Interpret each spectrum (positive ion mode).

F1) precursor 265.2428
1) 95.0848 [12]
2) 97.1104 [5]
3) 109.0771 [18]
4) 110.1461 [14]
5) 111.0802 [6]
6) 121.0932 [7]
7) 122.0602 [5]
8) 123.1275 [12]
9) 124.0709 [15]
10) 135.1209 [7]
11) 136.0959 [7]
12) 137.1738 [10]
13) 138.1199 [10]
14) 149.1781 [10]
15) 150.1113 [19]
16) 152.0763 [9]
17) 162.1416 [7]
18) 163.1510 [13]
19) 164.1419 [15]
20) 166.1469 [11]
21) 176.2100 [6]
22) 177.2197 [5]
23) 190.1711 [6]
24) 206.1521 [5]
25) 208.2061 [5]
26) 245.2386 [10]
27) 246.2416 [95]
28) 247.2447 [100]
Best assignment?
Best ion formula, uncertain: C18H31O+. What was isolated is the M+2 isotope of that ion. RT = 8.3 min

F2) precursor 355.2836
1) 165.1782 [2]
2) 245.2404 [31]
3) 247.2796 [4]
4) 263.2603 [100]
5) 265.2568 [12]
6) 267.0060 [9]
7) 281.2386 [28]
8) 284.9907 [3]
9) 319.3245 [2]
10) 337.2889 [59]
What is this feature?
Composition C21H39O4+; not identified further. This scan alone may not settle the call. Some main peaks are unassigned, so the spectrum may be mixed. RT = 8.5 min

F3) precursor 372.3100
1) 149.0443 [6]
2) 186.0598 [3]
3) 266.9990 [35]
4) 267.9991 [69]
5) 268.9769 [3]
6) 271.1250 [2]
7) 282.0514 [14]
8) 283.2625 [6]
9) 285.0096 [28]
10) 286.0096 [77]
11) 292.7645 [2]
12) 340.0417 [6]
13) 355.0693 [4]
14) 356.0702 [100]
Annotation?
Best ion formula, uncertain: C21H42NO4+. This scan alone may not settle the call. Some main peaks are unassigned, so the spectrum may be mixed. RT = 8.5 min

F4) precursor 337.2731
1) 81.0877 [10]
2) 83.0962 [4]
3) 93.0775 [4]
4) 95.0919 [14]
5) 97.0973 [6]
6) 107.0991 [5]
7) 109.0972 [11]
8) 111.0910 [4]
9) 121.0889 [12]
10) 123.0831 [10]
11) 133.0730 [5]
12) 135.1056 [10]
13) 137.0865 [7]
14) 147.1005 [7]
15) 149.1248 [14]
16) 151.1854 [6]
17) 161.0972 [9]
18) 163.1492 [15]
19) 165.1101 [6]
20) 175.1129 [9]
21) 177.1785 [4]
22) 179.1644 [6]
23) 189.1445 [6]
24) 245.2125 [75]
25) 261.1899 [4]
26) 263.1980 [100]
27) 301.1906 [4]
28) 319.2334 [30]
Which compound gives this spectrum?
Best ion formula, uncertain: C21H37O3+. This scan alone may not settle the call. RT = 8.5 min

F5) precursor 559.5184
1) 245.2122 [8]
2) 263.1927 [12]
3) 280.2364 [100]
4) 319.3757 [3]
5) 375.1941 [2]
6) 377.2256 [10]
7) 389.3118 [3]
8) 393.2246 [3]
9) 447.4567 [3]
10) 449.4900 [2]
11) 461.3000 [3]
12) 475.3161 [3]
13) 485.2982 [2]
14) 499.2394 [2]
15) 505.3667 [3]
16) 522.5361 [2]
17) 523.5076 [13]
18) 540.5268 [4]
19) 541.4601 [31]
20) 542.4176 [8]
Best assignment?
Best ion formula, uncertain: C36H67N2O2+. This scan alone may not settle the call. Some main peaks are unassigned, so the spectrum may be mixed. RT = 8.5 min

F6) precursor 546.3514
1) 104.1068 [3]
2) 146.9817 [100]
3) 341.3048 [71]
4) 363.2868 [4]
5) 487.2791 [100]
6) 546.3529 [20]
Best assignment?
Probably LPC 18:0, C26H54NO7P, as [M+Na]+. RT = 8.6 min.
Peak formulas, by exact mass: 546.3529 C26H54NNaO7P+ precursor | 487.2791 C23H45NaO7P+ (C3H9N lost) | 341.3048 C21H41O3+ | 146.9817 C2H5NaO4P+

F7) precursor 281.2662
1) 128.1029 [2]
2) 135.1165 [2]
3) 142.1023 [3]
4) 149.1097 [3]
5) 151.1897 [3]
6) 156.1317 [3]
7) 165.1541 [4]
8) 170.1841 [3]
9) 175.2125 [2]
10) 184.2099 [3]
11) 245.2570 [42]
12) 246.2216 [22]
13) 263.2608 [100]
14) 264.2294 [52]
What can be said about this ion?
A weak lead: FA 18:2 amide, C18H33NO, [M+H]+. What was isolated is the M+1 isotope of that ion. RT = 8.7 min

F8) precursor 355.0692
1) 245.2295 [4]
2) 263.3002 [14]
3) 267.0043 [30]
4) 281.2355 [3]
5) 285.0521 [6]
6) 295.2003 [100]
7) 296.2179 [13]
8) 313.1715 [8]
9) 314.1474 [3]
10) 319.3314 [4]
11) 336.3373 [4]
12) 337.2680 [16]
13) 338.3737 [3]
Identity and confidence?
Likely siloxane background ion. This scan alone may not settle the call. RT = 8.8 min

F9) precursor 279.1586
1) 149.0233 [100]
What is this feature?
C16H23O4+; most likely C16H22O4 as [M+H]+. No structure assigned. Class: Benzene and substituted derivatives. RT = 8.8 min.
Peak formulas, by exact mass: 149.0233 C8H5O3+ (C8H18O lost)
Ranked candidates for C16H22O4 [M+H]+: 0.30 Dibutyl phthalate, CCCCOC(=O)c1ccccc1C(=O)OCCCC | 0.07 Diisobutyl phthalate, CC(C)COC(=O)c1ccccc1C(=O)OCC(C)C | 0.05 MEHP, CCCCC(CC)COC(=O)c1ccccc1C(=O)O | 0.58 none of these

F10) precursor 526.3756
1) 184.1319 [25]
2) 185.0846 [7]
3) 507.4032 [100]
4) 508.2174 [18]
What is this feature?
Best ion formula, uncertain: C26H55NO7P+. What was isolated is the M+2 isotope of that ion. RT = 9.0 min

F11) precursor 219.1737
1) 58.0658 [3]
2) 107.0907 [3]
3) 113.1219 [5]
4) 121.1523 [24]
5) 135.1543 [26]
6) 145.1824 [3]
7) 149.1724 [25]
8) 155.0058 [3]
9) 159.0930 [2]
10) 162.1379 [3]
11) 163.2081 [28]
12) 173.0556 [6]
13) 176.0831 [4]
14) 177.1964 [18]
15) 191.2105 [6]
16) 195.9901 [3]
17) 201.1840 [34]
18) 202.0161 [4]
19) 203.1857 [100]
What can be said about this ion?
Best ion formula, uncertain: C15H23O+. This scan alone may not settle the call. Some main peaks are unassigned, so the spectrum may be mixed. RT = 9.2 min

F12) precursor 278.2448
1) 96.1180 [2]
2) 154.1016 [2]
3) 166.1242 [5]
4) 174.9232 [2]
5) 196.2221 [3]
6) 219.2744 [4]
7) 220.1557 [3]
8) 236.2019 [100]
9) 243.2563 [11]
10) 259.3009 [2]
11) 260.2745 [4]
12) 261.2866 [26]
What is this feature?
Best ion formula, uncertain: C16H33NNaO+. This ion alone may not settle the call. Some main peaks are unassigned, so the spectrum may be mixed. RT = 9.2 min

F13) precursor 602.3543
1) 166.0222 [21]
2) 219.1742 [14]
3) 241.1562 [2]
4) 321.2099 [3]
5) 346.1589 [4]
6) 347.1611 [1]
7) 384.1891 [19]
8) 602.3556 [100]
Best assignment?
Likely Cn1c(=O)n(Cc2cc(C(C)(C)C)c(O)c(C(C)(C)C)c2)c(=O)n(Cc2cc(C(C)(C)C)c(O)c(C(C)(C)C)c2)c1=O (C34H49N3O5, [M+Na]+). Class: Benzene and substituted derivatives. RT = 9.2 min.
Peak formulas, by exact mass: 602.3556 C34H49N3NaO5+ precursor | 384.1891 C19H27N3NaO4+ | 321.2099 C22H27NO+• | 241.1562 C15H22NaO+ | 219.1742 C15H23O+ (piece *Cc1cc(C(C)(C)C)c(O)c(C(C)(C)C)c1) | 166.0222 C4H5N3NaO3+
Ranked candidates for C34H49N3O5 [M+Na]+: 0.77 Cn1c(=O)n(Cc2cc(C(C)(C)C)c(O)c(C(C)(C)C)c2)c(=O)n(Cc2cc(C(C)(C)C)c(O)c(C(C)(C)C)c2)c1=O | 0.23 none of these

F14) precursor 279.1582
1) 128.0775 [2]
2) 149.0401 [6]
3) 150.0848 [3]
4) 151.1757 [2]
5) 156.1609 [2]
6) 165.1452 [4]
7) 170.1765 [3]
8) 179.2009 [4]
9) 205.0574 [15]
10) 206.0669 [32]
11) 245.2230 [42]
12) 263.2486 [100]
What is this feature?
Composition C16H23O4+; not identified further. This scan alone may not settle the call. Some main peaks are unassigned, so the spectrum may be mixed. RT = 9.2 min

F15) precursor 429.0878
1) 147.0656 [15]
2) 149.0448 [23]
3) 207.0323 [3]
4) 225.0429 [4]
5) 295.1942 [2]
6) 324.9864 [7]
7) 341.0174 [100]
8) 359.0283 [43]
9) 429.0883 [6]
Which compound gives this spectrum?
Likely siloxane background ion. RT = 9.3 min

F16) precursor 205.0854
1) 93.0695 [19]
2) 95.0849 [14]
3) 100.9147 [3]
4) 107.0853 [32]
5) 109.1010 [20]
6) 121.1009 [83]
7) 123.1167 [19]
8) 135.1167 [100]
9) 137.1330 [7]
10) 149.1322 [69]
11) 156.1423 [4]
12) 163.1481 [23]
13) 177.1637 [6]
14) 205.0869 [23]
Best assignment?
Composition C12H13O3+; not identified further. RT = 9.6 min

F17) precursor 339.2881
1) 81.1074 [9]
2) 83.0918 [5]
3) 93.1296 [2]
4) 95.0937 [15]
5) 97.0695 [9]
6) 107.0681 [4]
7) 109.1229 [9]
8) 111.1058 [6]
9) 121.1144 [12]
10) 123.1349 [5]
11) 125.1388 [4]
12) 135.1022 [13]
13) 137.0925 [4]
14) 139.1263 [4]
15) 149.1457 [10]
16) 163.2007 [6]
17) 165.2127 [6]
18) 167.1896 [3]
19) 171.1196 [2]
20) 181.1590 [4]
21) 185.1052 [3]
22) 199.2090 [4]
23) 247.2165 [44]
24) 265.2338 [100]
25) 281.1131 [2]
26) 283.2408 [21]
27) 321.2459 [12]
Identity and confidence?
Best ion formula, uncertain: C21H39O3+. Some main peaks are unassigned, so the spectrum may be mixed. RT = 9.6 min

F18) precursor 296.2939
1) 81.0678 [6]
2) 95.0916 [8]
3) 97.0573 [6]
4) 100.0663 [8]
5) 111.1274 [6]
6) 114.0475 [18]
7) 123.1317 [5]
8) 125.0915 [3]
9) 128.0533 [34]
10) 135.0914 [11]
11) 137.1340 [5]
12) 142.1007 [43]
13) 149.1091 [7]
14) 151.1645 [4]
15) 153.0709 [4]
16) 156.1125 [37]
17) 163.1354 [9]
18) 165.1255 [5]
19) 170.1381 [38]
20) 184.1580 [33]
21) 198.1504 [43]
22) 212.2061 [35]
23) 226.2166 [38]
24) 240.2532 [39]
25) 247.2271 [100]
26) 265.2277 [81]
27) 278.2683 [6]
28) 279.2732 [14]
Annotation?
Best ion formula, uncertain: C19H38NO+. This scan alone may not settle the call. Some main peaks are unassigned, so the spectrum may be mixed. RT = 9.8 min

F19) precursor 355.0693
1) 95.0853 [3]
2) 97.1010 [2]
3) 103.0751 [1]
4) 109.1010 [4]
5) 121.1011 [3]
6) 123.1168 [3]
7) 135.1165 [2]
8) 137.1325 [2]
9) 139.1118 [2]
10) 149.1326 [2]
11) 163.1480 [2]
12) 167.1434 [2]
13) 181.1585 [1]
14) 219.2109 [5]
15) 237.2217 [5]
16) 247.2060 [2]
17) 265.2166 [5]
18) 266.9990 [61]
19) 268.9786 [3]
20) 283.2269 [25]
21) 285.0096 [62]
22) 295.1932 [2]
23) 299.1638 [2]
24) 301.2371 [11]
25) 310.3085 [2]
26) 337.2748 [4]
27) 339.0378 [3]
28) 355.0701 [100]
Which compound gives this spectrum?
Likely siloxane background ion. This scan alone may not settle the call. RT = 10.3 min

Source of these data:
Species: Homo sapiens
Method: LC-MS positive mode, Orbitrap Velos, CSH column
Extract: modified Folch chloroform/methanol
Material: plasma
Title: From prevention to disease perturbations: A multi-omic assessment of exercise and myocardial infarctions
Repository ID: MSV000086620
